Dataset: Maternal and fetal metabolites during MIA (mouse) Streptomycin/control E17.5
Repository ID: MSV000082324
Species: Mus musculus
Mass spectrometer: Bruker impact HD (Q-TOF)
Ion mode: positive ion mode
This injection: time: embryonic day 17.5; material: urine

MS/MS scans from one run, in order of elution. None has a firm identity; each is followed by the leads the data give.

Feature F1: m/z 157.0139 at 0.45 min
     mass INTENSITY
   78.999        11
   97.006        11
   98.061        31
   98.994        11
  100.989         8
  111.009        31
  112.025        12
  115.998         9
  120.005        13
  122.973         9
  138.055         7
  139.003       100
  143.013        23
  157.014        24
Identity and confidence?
Ion formula C6H5O5+; adduct and structure open. A better scan would help confirm this.
Peaks: 157.014 C6H5O5+ precursor | 111.009 C5H3O3+

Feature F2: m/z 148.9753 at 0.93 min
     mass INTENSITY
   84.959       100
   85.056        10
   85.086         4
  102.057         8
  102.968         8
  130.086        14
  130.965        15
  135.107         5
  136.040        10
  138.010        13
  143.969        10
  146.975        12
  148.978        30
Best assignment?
Neutral losses: H2O to 130.965, CH2O2 + H2O to 84.959. Formula: undetermined. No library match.

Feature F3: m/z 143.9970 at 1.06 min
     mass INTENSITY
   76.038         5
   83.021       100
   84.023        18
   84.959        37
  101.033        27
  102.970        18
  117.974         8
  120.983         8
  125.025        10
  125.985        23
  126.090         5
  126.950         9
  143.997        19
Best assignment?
Likely inorganic or metal-containing ion. A better scan would help confirm this.
